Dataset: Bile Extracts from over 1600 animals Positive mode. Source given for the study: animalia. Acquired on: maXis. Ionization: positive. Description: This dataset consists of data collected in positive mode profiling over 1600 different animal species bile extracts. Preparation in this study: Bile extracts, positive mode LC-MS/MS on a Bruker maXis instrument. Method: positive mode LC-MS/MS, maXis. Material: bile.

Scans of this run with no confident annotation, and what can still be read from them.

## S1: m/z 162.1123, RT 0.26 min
strong (>30%): 102.0921 [C5H12NO+ (C2H4O2 lost)] 103.0397 [C4H7O3+ (C3H9N lost)] 162.1123 [precursor]
medium (5-30%): 103.0943 104.0389
weak (<5%): 102.9935 125.0729 102.0631 101.0512 160.1380 100.0701 100.0359 110.0349 110.0651 100.1141 120.0811
Call: Likely formula C7H16NO3 ([M]+, ion C7H16NO3+). A better scan would help confirm this. Confidence 0.74.
Ranked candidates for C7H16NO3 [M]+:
- CC(=O)OC(O)C[N+](C)(C)C (in silico): 0.12
- Carnitine, C[N+](C)(C)CC(O)CC(=O)O: 0.10
- (2-hydroxy-3-methoxy-3-oxopropyl)-trimethylazanium, COC(=O)C(O)C[N+](C)(C)C: 0.06
- other: 0.72

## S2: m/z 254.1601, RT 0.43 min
strong (>30%): 195.1123 [C10H15N2O2+ (CH5N3 lost)]
medium (5-30%): 167.1175 [C9H15N2O+ (C2H5N3O lost)] 196.1151 254.1603 [precursor] 125.0712 [C6H9N2O+] 194.1284 [C10H16N3O+ (CH4N2O lost)]
weak (<5%): 98.0623
Call: [M+H]+ of C11H19N5O2; a weak lead is Verpacamide A, NC(N)=NCCCC1NC(=O)C2CCCN2C1=O or something close to it. Likely class: Carboxylic acids and derivatives. Confidence 0.58.
Ranked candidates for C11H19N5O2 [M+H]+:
- Verpacamide A, NC(N)=NCCCC1NC(=O)C2CCCN2C1=O: 0.58
- other: 0.42

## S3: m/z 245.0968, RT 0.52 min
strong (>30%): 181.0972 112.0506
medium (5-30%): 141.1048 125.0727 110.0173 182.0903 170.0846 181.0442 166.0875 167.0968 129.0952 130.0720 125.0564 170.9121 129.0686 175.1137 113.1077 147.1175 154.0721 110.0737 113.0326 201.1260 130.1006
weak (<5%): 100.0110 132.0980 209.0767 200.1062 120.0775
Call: Low-mass fragments fit 113.1077 C6H13N2+. Formula: undetermined. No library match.

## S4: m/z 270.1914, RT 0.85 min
strong (>30%): 211.1450 [C11H19N2O2+ (CH5N3 lost)] 183.1502 137.0465
medium (5-30%): 166.1227 [C10H16NO+] 270.1951 [precursor] 184.1499 120.0792 212.1523 166.0510 155.0820 [C7H11N2O2+] 253.1663 [C12H21N4O2+ (NH3 lost)]
weak (<5%): 138.1281 [C9H16N+] 182.1649 [C10H20N3+ (C2H4N2O2 lost)] 212.1053 242.0512 209.1040 211.0614 110.0736 192.0739 244.0468 123.0746 199.0641 198.1134 103.0500 [C3H7N2O2+] 121.0763 [C7H9N2+] 175.1055 210.1686 178.0711
Call: [M+H]+ of C12H23N5O2; a weak lead is cyclo(L-Leu-Arg), CC(C)CC1NC(=O)C(CCCNC(=N)N)NC1=O or something close to it. Likely class: Carboxylic acids and derivatives. Confidence 0.50.
Ranked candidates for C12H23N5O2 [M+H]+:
- cyclo(L-Leu-Arg), CC(C)CC1NC(=O)C(CCCNC(=N)N)NC1=O: 0.40
- CCC(C)C1NC(=O)C(CCCNC(=N)N)NC1=O (in silico): 0.05
- other: 0.55

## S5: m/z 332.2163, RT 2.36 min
strong (>30%): 173.1289 [C8H17N2O2+]
medium (5-30%): 128.1079 [C7H14NO+] 188.0721 155.1165 [C8H15N2O+] 110.0734 120.0813 [C8H10N+] 171.9832 187.1429 [C9H19N2O2+] 129.1011 [C6H13N2O+] 101.0673 187.1045 110.0944 175.0796 142.1218 [C8H16NO+] 246.1179 172.1536 201.1214 [C9H17N2O3+] 278.1195 149.0640 130.0842 188.1513 188.1149 175.1224 [C11H15N2+] 247.0235 191.0363 118.0818 153.0837 174.1323
Call: Tentative composition C15H30N3O5+. Confidence 0.54.
Ranked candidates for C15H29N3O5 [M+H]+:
- Thr-Val-Leu, CC(C)CC(NC(=O)C(NC(=O)C(N)C(C)O)C(C)C)C(=O)O: 0.15
- Ser-Ile-Ile, CCC(C)C(NC(=O)C(NC(=O)C(N)CO)C(C)CC)C(=O)O: 0.07
- Thr-Val-Ile, CCC(C)C(NC(=O)C(NC(=O)C(N)C(C)O)C(C)C)C(=O)O: 0.07
- Ser-Ile-Leu, CCC(C)C(NC(=O)C(N)CO)C(=O)NC(CC(C)C)C(=O)O: 0.03
- other: 0.68

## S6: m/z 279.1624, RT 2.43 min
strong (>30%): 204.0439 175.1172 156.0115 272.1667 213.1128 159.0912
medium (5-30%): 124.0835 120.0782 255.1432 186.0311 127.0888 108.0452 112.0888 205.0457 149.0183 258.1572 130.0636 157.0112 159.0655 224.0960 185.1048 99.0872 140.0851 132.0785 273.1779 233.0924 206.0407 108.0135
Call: Low-mass fragments fit 159.0912 C10H11N2+. Formula: undetermined. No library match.

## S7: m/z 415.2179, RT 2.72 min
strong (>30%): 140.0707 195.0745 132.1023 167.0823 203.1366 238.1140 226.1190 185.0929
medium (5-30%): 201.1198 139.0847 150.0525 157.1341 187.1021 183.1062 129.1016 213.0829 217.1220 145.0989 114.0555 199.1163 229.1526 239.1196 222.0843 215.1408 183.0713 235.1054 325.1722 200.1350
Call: Low-mass fragments fit 157.1341 C8H17N2O+, 132.1023 C6H14NO2+, 114.0555 C5H8NO2+. Formula: undetermined. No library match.

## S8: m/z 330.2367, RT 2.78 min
strong (>30%): 185.1635 [C10H21N2O+]
medium (5-30%): 217.1512 186.1646 171.1471 213.1619 136.0710 [C3H10N3O3+] 173.1303 129.1024 [C6H13N2O+] 328.0832 185.1330 [C14H17+] 129.0634 289.1308 218.1539 130.0866 [C6H12NO2+] 110.0674 144.0802 [C10H10N+] 153.1050 231.1690 [C11H23N2O3+ (C5H9NO lost)] 292.1242 171.0981 298.1577 169.0820 203.1020 [C8H15N2O4+]
weak (<5%): 286.0995 229.0489 185.1080 187.1066 [C8H15N2O3+] 194.0486
Call: Likely formula C16H31N3O4 ([M+H]+, ion C16H32N3O4+). Confidence 0.78.
Ranked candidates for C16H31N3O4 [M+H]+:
- Leu-Val-Val, CC(C)CC(N)C(=O)NC(C(=O)NC(C(=O)O)C(C)C)C(C)C: 0.34
- Ile-Val-Val, CCC(C)C(N)C(=O)NC(C(=O)NC(C(=O)O)C(C)C)C(C)C: 0.09
- Val-Ile-Val, CCC(C)C(NC(=O)C(N)C(C)C)C(=O)NC(C(=O)O)C(C)C: 0.07
- Val-Leu-Val, CC(C)CC(NC(=O)C(N)C(C)C)C(=O)NC(C(=O)O)C(C)C: 0.06
- CCCC(NC(=O)C(N)C(C)CC)C(=O)NC(C(=O)O)C(C)C (in silico): 0.03
- other: 0.41

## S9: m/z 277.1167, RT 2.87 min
strong (>30%): 120.0809 [C8H10N+] 159.0916 [C10H11N2+] 175.1184
medium (5-30%): 132.0815 [C9H10N+] 272.1676 130.0645 [C9H8N+] 127.0856 [C6H11N2O+] 204.0439 255.1472 170.0594 [C11H8NO+] 158.0892 124.0878 110.0735 116.0697 [C5H10NO2+] 103.0507 [C3H7N2O2+] 213.1236 121.0815 160.0791 149.0256 157.1071 99.0937
weak (<5%): 108.0473 156.0047 129.1039 118.0626 185.0999 231.1034 144.0717
Call: Tentative composition C14H17N2O4+. Likely class: Carboxylic acids and derivatives. Confidence 0.66.

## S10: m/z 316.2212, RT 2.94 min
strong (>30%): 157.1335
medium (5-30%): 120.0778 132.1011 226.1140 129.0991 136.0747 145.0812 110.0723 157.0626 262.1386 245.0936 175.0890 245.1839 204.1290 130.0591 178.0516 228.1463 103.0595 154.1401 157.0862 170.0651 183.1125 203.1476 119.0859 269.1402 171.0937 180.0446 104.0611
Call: Low-mass fragments fit 157.0862 C8H13O3+. Formula candidates: C15H30N3O4+ (51% of fragment height). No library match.

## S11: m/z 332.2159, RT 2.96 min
strong (>30%): 173.1280 [C8H17N2O2+]
medium (5-30%): 219.1354 [C12H17N3O+•] 174.1327 128.1048 129.1021 [C6H13N2O+] 132.1032 120.0791 201.1230 [C9H17N2O3+] 130.0867 [C6H12NO2+] 173.0831 175.1148 125.1108
weak (<5%): 110.0692 185.1679 132.0771 [C4H10N3O2+] 232.0578 157.0822 184.0718 212.1436 227.0974 171.1140 244.1625 130.0617 183.1166 235.1387 184.1276 155.1226 220.0688
Call: Likely formula C15H29N3O5 ([M+H]+, ion C15H30N3O5+). Confidence 0.74.
Ranked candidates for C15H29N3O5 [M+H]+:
- Thr-Val-Leu, CC(C)CC(NC(=O)C(NC(=O)C(N)C(C)O)C(C)C)C(=O)O: 0.16
- Ser-Leu-Leu, CC(C)CC(NC(=O)C(CC(C)C)NC(=O)C(N)CO)C(=O)O: 0.15
- Ser-Ile-Ile, CCC(C)C(NC(=O)C(NC(=O)C(N)CO)C(C)CC)C(=O)O: 0.08
- Ser-Leu-Ile, CCC(C)C(NC(=O)C(CC(C)C)NC(=O)C(N)CO)C(=O)O: 0.06
- Ser-Ile-Leu, CCC(C)C(NC(=O)C(N)CO)C(=O)NC(CC(C)C)C(=O)O: 0.05
- other: 0.50

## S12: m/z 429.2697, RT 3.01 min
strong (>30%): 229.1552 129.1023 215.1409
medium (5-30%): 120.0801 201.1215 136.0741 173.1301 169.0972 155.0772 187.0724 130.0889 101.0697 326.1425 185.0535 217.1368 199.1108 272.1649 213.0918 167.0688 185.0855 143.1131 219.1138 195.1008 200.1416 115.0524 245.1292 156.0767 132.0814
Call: Low-mass fragments fit 132.0814 C9H10N+, 120.0801 C8H10N+, 101.0697 C4H9N2O+. Formula: undetermined. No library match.

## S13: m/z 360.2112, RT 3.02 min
strong (>30%): 201.1225 [C9H17N2O3+]
medium (5-30%): 156.1015 [C8H14NO2+] 141.1013 [C7H13N2O+] 183.1124 [C9H15N2O2+] 202.1255 184.0970 [C9H14NO3+] 129.1024 [C6H13N2O+] 138.0913 [C8H12NO+]
weak (<5%): 215.1384 [C10H19N2O3+] 100.0423 142.0992 142.0845 110.0703 155.1211 157.1014 166.0807 98.0257
Call: [M+H]+ of C16H29N3O6; a weak lead is Asp-Leu-Ile, CCC(C)C(NC(=O)C(CC(C)C)NC(=O)C(N)CC(=O)O)C(=O)O or something close to it. Likely class: Polypeptides. Confidence 0.51.
Ranked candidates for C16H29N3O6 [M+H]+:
- Asp-Ile-Ile, CCC(C)C(NC(=O)C(NC(=O)C(N)CC(=O)O)C(C)CC)C(=O)O: 0.11
- Asp-Leu-Ile, CCC(C)C(NC(=O)C(CC(C)C)NC(=O)C(N)CC(=O)O)C(=O)O: 0.08
- Asp-Leu-Leu, CC(C)CC(NC(=O)C(CC(C)C)NC(=O)C(N)CC(=O)O)C(=O)O: 0.07
- Asp-Ile-Leu, CCC(C)C(NC(=O)C(N)CC(=O)O)C(=O)NC(CC(C)C)C(=O)O: 0.07
- other: 0.67

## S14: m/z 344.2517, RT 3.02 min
strong (>30%): 199.1793 [C11H23N2O+]
medium (5-30%): 200.1823 327.0800 185.1688 229.1499 227.1690 231.1663 159.0891 110.0735 187.1420 167.0858 [C13H11+] 129.1029 [C6H13N2O+] 114.0627 175.1206 141.1015 [C7H13N2O+] 233.1222 232.1736 199.1284 142.0691 169.1368 119.0822 [C4H11N2O2+] 199.0615 230.1658 183.1420 197.1061 143.1192 200.1531 147.1081
Call: Tentative composition C17H34N3O4+. Confidence 0.66.
Ranked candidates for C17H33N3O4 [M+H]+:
- Leu-Leu-Val, CC(C)CC(N)C(=O)NC(CC(C)C)C(=O)NC(C(=O)O)C(C)C: 0.21
- Leu-Val-Leu, CC(C)CC(N)C(=O)NC(C(=O)NC(CC(C)C)C(=O)O)C(C)C: 0.03
- other: 0.76

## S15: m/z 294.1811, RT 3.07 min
strong (>30%): 263.1389 [C14H19N2O3+ (CH5N lost)] 129.1027 [C6H13N2O+]
medium (5-30%): 264.1416 226.1545 [C11H20N3O2+ (C4H4O lost)] 120.0791 209.1301 208.1401 254.1490 [C12H20N3O3+ (C3H4 lost)] 266.0574 112.0907 165.1400 152.1348 147.1089 166.0834
weak (<5%): 110.0599 [C6H8NO+] 226.1142 195.1202 128.0672 186.1290 280.1533 158.0779 260.1286 136.0724 130.1052 234.1234 187.0593 193.0793 266.1428
Call: Tentative composition C15H24N3O3+. Confidence 0.54.

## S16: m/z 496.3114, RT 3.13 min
strong (>30%): 183.1481 [C10H19N2O+] 211.1440 [C11H19N2O2+]
medium (5-30%): 143.1196 171.1135 [C8H15N2O2+] 184.1510 229.1578 [C16H21O+] 326.2008 [C11H28N5O6+] 201.1198 212.1456 120.0760 [C3H10N3O2+] 110.0725 144.1202 116.0646 268.1385 [C11H18N5O3+] 129.1012 [C6H13N2O+] 183.1062 189.0878 [C7H13N2O4+] 268.1671 171.0891 229.1217 [C15H17O2+] 156.0780 268.0958 [C16H14NO3+] 136.0780 197.1292 [C10H17N2O2+] 231.1107
weak (<5%): 245.1292 [C14H17N2O2+] 214.0835 215.1314
Call: Tentative composition C24H42N5O6+. Confidence 0.54.

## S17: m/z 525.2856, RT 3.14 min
strong (>30%): 229.1541 200.1375 228.1349
medium (5-30%): 525.2876 [precursor] 240.1296 183.1146 141.1048 211.1061 282.1386 230.1574 299.1720 155.1137 300.1938 281.1587 [C12H25O7+] 136.0719 197.1308 169.0983 201.1404 215.1398 201.1272 [C14H17O+]
weak (<5%): 209.1302 253.1667 110.0753 333.2193 212.1082 183.1468 204.1304 313.1216
Call: Likely undecaethylene glycol, OCCOCCOCCOCCOCCOCCOCCOCCOCCOCCOCCO (C22H46O12, [M+Na]+). This ion alone may not settle the call. Confidence 0.73.

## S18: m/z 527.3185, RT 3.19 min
strong (>30%): 229.1522 228.1329 [C10H18N3O3+] 200.1381 [C9H18N3O2+]
medium (5-30%): 211.1054 240.1323 230.1533 183.1129 [C9H15N2O2+] 129.1027 [C6H13N2O+] 201.1197 120.0791 197.1295 [C10H17N2O2+] 281.1601 183.1483 [C10H19N2O+] 299.1762 155.1152 215.1380 [C10H19N2O3+] 525.3025 300.1914 [C14H26N3O4+] 229.0823 282.1649 [C10H24N3O6+] 240.0952 275.1617 253.1652
weak (<5%): 175.1178 [C6H15N4O2+] 300.1690 255.1448 167.1206 156.0774 [C6H10N3O2+]
Call: Likely formula C24H42N6O7 ([M+H]+, ion C24H43N6O7+). A better scan would help confirm this. Confidence 0.80.

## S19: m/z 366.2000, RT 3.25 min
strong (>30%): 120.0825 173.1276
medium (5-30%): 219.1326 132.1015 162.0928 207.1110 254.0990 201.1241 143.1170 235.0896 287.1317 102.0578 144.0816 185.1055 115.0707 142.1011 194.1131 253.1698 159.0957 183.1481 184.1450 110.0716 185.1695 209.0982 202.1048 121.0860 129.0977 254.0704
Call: Tentative composition C18H28N3O5+.
